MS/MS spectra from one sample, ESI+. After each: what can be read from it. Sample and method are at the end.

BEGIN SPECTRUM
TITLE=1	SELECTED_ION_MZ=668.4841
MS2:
86.097(527) C5H12N+,
128.107(503) C7H14NO+,
129.111(39),
132.102(709) C6H14NO2+,
133.106(46),
151.112(38),
153.127(253) C10H17O+,
156.102(560) C8H14NO2+,
157.106(47),
174.113(137) C8H16NO3+,
262.217(33),
280.227(999) C17H30NO2+,
281.230(171),
308.222(397) C18H30NO3+,
309.225(71),
326.233(861) C18H32NO4+,
327.236(174)
END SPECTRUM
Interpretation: Ion formula probably C36H66N3O8+. Another ion of the same compound would help confirm this. RT 563 s.

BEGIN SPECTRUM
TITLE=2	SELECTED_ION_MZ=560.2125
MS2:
130.160(999) C8H20N+,
135.081(165) C9H11O+,
151.039(81) C8H7O3+,
170.045(76) C7H8NO4+,
173.096(94) C12H13O+,
185.133(260) C14H17+,
211.112(153) C15H15O+,
213.128(199) C15H17O+,
227.084(118),
237.127(119) C17H17O+,
239.107(147) C16H15O2+,
241.123(80) C16H17O2+,
253.123(84) C17H17O2+,
263.107(120) C18H15O2+,
265.123(167) C18H17O2+,
300.139(76) C21H18NO+,
318.149(213) C21H20NO2+,
336.160(137) C21H22NO3+,
346.144(127) C22H20NO3+,
364.155(88) C22H22NO4+,
470.288(185),
471.292(113)
END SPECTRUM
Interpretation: Ion formula probably C28H34NO11+. Another ion of the same compound would help confirm this. RT 578 s.

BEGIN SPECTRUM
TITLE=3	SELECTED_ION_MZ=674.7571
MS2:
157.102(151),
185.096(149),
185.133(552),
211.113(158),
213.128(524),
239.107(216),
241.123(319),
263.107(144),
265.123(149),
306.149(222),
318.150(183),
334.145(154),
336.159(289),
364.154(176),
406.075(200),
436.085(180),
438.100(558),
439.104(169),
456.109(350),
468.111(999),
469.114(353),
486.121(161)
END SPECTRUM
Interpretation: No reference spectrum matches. No formula scored well. Small ions: 157.102 C12H13+. RT 551 s.

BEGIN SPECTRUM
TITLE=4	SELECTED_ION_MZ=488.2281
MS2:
57.035(344) C3H5O+,
74.097(507) C4H12N+,
76.077(242) C3H10NO+,
103.040(960) C4H7O3+,
115.076(318) C6H11O2+,
117.055(661) C5H9O3+,
136.040(186) C7H6NO2+,
154.050(999) C7H8NO3+,
159.117(667) C12H15+,
173.096(182) C12H13O+,
185.133(476) C14H17+,
194.045(265) C9H8NO4+,
196.061(196) C9H10NO4+,
211.113(196) C15H15O+,
213.127(437) C15H17O+,
239.106(305),
245.153(284) C16H21O2+,
270.096(269),
318.148(248) C18H22O5+•,
319.242(281) C24H31+,
336.160(224) C21H22NO3+,
337.252(355) C24H33O+
END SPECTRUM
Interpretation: C26H34NO8+; most likely C26H33NO8 as [M+H]+. No structure assigned. RT 591 s.

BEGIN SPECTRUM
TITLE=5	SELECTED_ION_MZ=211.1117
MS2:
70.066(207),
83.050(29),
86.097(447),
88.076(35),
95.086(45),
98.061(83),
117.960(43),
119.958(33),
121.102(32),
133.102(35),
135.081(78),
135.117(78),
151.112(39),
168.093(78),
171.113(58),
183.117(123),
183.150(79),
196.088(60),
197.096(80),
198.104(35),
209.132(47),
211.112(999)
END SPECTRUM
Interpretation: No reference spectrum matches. No formula scored well. Precursor loses CO to 183.117. Small ions: 135.117 C10H15+, 135.081 C9H11O+, 133.102 C10H13+, 121.102 C9H13+, 95.086 C7H11+, 88.076 C4H10NO+, 86.097 C5H12N+, 83.050 C5H7O+. Possible markers: 86.097 (leucine or isoleucine immonium). RT 589 s.

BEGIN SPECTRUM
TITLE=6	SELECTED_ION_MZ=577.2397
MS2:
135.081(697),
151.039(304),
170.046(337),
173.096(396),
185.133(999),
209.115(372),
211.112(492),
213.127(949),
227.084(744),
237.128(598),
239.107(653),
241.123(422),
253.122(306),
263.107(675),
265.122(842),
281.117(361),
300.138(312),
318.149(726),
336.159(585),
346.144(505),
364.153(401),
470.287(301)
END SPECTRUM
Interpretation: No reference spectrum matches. Candidate ion formulas, none certain: C29H41N2O6S2+ (100% of fragment height). Small ions: 135.081 C9H11O+. RT 580 s.

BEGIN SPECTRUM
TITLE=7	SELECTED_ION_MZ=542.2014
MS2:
135.081(167) C9H11O+,
185.133(338) C14H17+,
209.118(118) C12H17O3+,
211.113(152) C15H15O+,
213.128(188) C15H17O+,
227.084(182),
229.080(133),
237.128(135) C17H17O+,
239.107(232) C16H15O2+,
241.123(109) C16H17O2+,
245.153(146) C16H21O2+,
253.122(115) C17H17O2+,
255.139(139) C17H19O2+,
263.107(181) C18H15O2+,
265.123(310) C18H17O2+,
267.138(114) C18H19O2+,
318.149(385) C21H20NO2+,
336.160(176) C21H22NO3+,
346.144(135) C22H20NO3+,
355.263(999),
356.266(284),
364.155(142) C22H22NO4+
END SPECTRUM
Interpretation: C28H32NO10+; most likely C28H31NO10 as [M+H]+. No structure assigned. RT 558 s.

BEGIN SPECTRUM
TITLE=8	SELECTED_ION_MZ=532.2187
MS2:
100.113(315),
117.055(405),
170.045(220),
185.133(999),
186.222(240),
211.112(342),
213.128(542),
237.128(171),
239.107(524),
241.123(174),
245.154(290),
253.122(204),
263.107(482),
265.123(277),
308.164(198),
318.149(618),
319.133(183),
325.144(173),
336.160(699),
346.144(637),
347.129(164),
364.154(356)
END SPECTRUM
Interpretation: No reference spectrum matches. Candidate ion formulas, none certain: C27H34NO10+ (100% of fragment height); C28H38NO5S2+ (100% of fragment height). Small ions: 117.055 C5H9O3+, 100.113 C6H14N+. RT 594 s.

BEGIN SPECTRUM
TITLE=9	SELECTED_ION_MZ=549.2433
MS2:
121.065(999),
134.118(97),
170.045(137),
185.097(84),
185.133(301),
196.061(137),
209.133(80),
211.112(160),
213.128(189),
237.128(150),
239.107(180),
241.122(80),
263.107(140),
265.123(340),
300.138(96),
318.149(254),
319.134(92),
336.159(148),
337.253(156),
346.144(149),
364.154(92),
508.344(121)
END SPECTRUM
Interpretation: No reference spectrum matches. No formula scored well. Small ions: 134.118 C6H16NO2+, 121.065 C8H9O+. RT 566 s.

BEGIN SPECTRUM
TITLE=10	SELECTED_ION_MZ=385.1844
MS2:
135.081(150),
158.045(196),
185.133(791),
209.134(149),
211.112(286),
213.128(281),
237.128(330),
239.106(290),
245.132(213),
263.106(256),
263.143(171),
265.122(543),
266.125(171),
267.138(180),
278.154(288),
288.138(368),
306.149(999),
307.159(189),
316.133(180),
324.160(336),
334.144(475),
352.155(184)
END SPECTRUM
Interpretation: Reads as calcium adduct ion (CaC17H33N2O3S+). RT 592 s.

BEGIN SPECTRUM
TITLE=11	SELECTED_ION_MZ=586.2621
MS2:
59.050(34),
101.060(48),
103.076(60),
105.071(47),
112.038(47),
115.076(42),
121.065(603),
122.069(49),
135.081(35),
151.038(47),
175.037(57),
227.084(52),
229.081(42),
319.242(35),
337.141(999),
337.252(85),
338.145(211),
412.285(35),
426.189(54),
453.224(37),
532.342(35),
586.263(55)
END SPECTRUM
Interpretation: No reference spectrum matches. Candidate ion formulas, none certain: C29H41NNaO10+ (89% of fragment height). Small ions: 121.065 C8H9O+, 103.076 C5H11O2+. RT 581 s.

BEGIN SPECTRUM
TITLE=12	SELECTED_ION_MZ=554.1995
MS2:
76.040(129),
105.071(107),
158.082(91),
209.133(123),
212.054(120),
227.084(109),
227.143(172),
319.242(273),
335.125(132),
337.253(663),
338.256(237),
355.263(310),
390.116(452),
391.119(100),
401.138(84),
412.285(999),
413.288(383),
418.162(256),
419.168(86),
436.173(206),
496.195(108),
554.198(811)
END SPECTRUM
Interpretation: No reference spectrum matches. No formula scored well. Small ions: 105.071 C8H9+, 76.040 C2H6NO2+. RT 566 s.

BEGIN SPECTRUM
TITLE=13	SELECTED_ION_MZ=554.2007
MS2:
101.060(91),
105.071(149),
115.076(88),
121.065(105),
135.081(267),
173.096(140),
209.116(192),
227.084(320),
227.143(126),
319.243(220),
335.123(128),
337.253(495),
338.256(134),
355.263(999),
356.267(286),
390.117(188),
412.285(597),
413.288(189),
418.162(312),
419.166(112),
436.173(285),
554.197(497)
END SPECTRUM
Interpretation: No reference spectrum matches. No formula scored well. Small ions: 135.081 C9H11O+, 115.076 C6H11O2+, 105.071 C8H9+, 101.060 C5H9O2+. RT 595 s.

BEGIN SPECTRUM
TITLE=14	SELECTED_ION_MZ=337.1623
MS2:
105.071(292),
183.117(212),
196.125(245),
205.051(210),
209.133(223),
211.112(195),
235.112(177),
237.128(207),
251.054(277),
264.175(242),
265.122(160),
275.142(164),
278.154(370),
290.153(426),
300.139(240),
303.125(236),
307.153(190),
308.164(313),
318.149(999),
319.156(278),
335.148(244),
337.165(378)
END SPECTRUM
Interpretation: Reads as calcium adduct ion (CaC16H29N2OS+). RT 577 s.

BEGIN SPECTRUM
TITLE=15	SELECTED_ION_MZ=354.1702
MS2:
73.066(56) C4H9O+,
95.086(59) C7H11+,
101.060(154) C5H9O2+,
105.071(999) C8H9+,
106.074(87),
107.086(56) C8H11+,
121.065(103) C8H9O+,
147.117(57) C11H15+,
159.117(49) C12H15+,
183.117(142) C14H15+,
196.134(118) C11H18NO2+,
211.112(311) C15H15O+,
212.118(107),
213.165(47) C16H21+,
285.075(56),
293.154(59) C20H21O2+ (loss of CH3NO2),
295.061(73),
308.901(69),
313.071(663),
314.074(104),
319.154(165),
354.169(46) C21H24NO4+ (precursor)
END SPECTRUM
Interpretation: Ion formula probably C21H24NO4+. Another ion of the same compound would help confirm this. RT 585 s.

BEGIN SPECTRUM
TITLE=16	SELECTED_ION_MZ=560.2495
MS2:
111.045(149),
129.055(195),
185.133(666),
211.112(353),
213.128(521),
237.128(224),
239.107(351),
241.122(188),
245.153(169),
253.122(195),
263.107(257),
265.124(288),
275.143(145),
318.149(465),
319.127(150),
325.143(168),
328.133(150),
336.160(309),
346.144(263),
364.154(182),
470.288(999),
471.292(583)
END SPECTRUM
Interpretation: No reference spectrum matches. No formula scored well. Small ions: 129.055 C6H9O3+, 111.045 C6H7O2+. RT 586 s.

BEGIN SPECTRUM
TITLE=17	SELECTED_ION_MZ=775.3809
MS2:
135.081(103) C9H11O+,
139.076(86) C8H11O2+,
165.091(603) C10H13O2+,
166.094(72),
181.086(179) C10H13O3+,
183.117(64) C14H15+,
211.112(477) C15H15O+,
212.118(153),
239.107(70) C16H15O2+,
271.133(95) C17H19O3+,
318.150(73) C21H20NO2+,
336.160(607) C21H22NO3+,
337.169(112) C21H23NO3+•,
345.170(195) C20H25O5+,
354.170(999) C21H24NO4+,
355.174(246),
364.155(243) C22H22NO4+,
365.145(89) C15H25O10+,
382.163(159) C19H26O8+•,
396.180(176) C23H26NO5+,
436.172(157) C17H28N2O11+•,
437.176(59)
END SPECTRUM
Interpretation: C43H55N2O11+; most likely C43H54N2O11 as [M+H]+. No structure assigned. Class: Carboxylic acids and derivatives. RT 593 s.
Candidates for C43H54N2O11 [M+H]+, with the chance of each: Disorazole-E2, CC=CC(O)C(C)(C)C1CC=CC2OC2C=CC(OC)Cc2nc(co2)C(=O)OC(C(C)(C)C(O)C=CC)CC=CC2OC2C=CC=Cc2nc(co2)C(=O)O1 (0.14); CC=CC(O)C(C)(C)C1CC=CC2OC2C=CC=Cc2nc(co2)C(=O)OC(C(C)(C)C(=O)CCC)C(O)C=CC=CC=CC(OC)Cc2nc(co2)C(=O)O1 (in silico) (0.03); other (0.83)

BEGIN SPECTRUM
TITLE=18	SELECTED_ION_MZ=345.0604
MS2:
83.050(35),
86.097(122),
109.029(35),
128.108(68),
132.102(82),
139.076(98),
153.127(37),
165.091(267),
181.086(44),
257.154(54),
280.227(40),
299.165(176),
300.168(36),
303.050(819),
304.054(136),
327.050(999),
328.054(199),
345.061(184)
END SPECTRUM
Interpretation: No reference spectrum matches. No formula scored well. Precursor loses H2O to 327.050, C2H2O to 303.050. Small ions: 132.102 C6H14NO2+, 128.108 C7H14NO+, 86.097 C5H12N+. RT 564 s.

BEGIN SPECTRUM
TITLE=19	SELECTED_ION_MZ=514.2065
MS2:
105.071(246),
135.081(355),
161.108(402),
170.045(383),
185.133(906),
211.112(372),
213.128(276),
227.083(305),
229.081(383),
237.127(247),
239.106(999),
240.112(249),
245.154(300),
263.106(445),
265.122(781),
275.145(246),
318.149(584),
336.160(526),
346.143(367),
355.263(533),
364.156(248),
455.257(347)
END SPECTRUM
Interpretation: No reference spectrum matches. No formula scored well. Small ions: 161.108 C10H13N2+, 135.081 C9H11O+, 105.071 C8H9+. RT 568 s.

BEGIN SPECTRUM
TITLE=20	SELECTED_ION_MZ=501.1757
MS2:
71.087(32),
151.039(999) C8H7O3+,
152.043(79),
170.045(31),
183.117(31),
185.132(65) C14H17+,
193.050(37),
211.112(92) C15H15O+,
213.128(61) C15H17O+,
219.029(72) C11H7O5+,
235.060(119) C12H11O5+,
239.107(53) C16H15O2+,
265.124(35),
297.076(86) C17H13O5+,
318.149(42),
325.071(49) C18H13O6+,
336.160(50),
337.252(30),
343.081(32),
346.143(32)
END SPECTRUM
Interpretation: Ion formula probably C26H29O10+. RT 560 s.

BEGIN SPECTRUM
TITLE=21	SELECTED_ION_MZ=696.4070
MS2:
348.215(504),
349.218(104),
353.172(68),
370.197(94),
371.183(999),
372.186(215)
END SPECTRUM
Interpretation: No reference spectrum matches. Candidate ion formulas, none certain: C35H58N3O11+ (94% of fragment height). RT 564 s.

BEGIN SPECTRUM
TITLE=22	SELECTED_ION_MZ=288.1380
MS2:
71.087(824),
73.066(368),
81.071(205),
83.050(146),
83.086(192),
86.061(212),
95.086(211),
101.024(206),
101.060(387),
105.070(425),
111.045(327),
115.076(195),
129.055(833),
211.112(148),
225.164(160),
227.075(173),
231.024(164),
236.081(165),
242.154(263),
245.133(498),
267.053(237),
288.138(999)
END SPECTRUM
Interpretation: Ion formula probably C20H18NO+. Possibly formed in the source. RT 578 s.

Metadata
Species: Fusarium fujikuroi
MS platform: Q Exactive
Treatment: unconditioned medium control
Material: culture extract
Medium: low-nitrogen ICI medium (6 mM NH4NO3)
Title: Fusarium
Keywords: Co-Culture 10% ICI 100% ICI
